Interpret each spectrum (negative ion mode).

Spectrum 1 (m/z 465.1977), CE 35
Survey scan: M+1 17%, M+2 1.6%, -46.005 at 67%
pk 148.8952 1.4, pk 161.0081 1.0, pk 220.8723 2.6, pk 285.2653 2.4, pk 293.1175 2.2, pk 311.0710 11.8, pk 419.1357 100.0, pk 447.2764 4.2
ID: Tentative composition C20H33O12-. This scan alone may not settle the call. Much of the strong signal is not assigned to this ion. It comes off at 47.4 min.

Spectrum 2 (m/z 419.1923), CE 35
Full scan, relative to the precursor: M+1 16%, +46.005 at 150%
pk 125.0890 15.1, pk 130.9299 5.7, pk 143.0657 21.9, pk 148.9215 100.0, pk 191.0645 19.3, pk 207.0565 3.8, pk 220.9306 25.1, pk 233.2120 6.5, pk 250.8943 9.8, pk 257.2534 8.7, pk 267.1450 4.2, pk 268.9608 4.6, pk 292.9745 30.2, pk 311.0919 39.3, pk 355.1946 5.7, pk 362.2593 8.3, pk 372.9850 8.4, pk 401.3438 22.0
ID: Tentative composition C19H31O10-. This ion alone may not settle the call. Much of the strong signal is not assigned to this ion. It comes off at 47.4 min.

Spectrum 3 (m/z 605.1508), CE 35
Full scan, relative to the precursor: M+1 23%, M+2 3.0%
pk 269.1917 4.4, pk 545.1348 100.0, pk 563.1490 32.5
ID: Tentative composition C28H29O15-. This scan alone may not settle the call. It comes off at 47.4 min.

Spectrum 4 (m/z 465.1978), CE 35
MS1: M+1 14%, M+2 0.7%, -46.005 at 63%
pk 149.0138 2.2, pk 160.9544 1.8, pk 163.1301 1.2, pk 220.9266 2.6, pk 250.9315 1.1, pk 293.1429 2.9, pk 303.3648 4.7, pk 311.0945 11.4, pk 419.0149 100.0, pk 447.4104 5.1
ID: Tentative composition C20H33O12-. This scan alone may not settle the call. Much of the strong signal is not assigned to this ion. It comes off at 47.4 min.

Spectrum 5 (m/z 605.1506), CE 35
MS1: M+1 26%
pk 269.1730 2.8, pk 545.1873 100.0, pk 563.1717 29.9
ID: Tentative composition C28H29O15-. This scan alone may not settle the call. Much of the strong signal is not assigned to this ion. It comes off at 47.4 min.

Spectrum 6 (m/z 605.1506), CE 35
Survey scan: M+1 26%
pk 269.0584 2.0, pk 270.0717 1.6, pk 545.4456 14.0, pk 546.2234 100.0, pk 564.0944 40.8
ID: Tentative composition C28H29O15-. This scan alone may not settle the call. Much of the strong signal is not assigned to this ion. It comes off at 47.4 min.

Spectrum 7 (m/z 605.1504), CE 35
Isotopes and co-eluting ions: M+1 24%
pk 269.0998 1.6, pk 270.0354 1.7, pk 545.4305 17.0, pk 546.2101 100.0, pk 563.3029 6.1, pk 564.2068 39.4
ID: Tentative composition C28H29O15-. This scan alone may not settle the call. Much of the strong signal is not assigned to this ion. It comes off at 47.5 min.

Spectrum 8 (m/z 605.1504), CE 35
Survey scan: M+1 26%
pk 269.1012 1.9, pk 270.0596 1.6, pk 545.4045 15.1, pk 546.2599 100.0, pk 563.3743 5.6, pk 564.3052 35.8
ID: Tentative composition C28H29O15-. This scan alone may not settle the call. Much of the strong signal is not assigned to this ion. It comes off at 47.5 min.

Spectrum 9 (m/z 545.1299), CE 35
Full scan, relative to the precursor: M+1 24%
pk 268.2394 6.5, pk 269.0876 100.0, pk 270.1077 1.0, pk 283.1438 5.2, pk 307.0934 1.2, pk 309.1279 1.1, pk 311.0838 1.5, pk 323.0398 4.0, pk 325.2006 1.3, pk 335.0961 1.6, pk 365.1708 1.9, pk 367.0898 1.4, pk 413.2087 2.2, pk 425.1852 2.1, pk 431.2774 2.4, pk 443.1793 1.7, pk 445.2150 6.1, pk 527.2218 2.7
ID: Tentative composition C26H25O13-. This ion alone may not settle the call. It comes off at 47.5 min.

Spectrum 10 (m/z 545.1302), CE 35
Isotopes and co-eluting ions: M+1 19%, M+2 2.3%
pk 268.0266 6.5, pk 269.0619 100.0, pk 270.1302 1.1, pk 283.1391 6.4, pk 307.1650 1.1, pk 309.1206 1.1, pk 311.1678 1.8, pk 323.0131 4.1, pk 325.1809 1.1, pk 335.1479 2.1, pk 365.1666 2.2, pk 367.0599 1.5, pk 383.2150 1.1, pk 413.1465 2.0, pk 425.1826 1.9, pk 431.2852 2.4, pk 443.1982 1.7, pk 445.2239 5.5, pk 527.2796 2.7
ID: Tentative composition C26H25O13-. This ion alone may not settle the call. (p = 0.83). It comes off at 47.6 min.

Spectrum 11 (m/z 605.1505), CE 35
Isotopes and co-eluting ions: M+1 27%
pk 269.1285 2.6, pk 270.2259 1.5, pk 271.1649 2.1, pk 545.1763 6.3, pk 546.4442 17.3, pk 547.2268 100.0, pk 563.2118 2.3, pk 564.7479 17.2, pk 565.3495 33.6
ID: Tentative composition C28H29O15-. This scan alone may not settle the call. Much of the strong signal is not assigned to this ion. It comes off at 47.6 min.

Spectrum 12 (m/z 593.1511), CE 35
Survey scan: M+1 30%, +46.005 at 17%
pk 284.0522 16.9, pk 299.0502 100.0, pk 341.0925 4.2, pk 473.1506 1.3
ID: Ion C27H29O15-, likely [M-H]- of C27H30O15; structure open. (p = 0.77). It comes off at 47.6 min.
Structure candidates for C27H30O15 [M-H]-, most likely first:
COc1cc(-c2cc(=O)c3c(O)cc(OC4OC(CO)C(O)C(O)C4OC4OC(CO)C(O)C4O)cc3o2)ccc1O 0.13
3'-Methoxyapiin, COc1cc(-c2cc(=O)c3c(O)cc(OC4OC(CO)C(O)C(O)C4OC4OCC(O)(CO)C4O)cc3o2)ccc1O 0.08
COc1c(OC2OC(COC3OCC(O)(CO)C3O)C(O)C(O)C2O)cc2occ(-c3ccc(O)cc3)c(=O)c2c1O 0.05
COc1ccc(-c2cc(=O)c3c(O)cc(OC4OC(COC5OCC(O)C(O)C5O)C(O)C(O)C4O)cc3o2)cc1O 0.04
COc1c(-c2ccc(O)cc2)oc2cc(OC3OC(COC4OC(CO)C(O)C4O)C(O)C(O)C3O)cc(O)c2c1=O 0.03
something else 0.67

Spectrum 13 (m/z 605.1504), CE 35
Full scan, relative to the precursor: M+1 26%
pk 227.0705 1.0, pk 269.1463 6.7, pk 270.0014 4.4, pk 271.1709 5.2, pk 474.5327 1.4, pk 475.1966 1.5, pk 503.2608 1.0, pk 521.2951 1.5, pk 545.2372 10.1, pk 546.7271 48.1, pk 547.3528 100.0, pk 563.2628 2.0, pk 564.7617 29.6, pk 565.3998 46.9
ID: Tentative composition C28H29O15-. This scan alone may not settle the call. Much of the strong signal is not assigned to this ion. It comes off at 47.6 min.

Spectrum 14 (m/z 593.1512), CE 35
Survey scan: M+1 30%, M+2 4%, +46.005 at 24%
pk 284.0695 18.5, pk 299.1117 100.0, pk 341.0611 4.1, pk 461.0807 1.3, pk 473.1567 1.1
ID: The ion is C27H29O15-. This scan alone may not settle the call. It comes off at 47.7 min.

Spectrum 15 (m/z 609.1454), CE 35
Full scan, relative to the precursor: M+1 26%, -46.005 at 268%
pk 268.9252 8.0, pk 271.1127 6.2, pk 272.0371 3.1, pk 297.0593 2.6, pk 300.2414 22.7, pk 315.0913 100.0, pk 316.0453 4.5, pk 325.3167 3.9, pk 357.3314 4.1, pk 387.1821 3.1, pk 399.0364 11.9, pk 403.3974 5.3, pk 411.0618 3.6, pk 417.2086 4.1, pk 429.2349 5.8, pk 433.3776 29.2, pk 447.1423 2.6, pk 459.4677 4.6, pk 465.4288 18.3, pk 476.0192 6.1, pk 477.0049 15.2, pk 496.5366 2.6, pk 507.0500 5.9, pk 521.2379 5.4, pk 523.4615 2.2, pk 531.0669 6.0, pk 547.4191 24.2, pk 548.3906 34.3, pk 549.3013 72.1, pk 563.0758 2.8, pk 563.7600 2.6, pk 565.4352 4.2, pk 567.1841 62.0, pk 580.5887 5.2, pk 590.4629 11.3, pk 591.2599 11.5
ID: The ion is C27H29O16-. Much of the strong signal is not assigned to this ion. It comes off at 47.7 min.

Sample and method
Listed for the study as a whole: Petroselinum crispum, blank sample
Acquired on: LTQ-FT (Thermo Fisher Scientific)
Sample metadata: cultivar: Paramount; treatment: greenhouse grown; organism: Petroselinum crispum; tissue: shoot
Study: LC-MS analysis of parsley
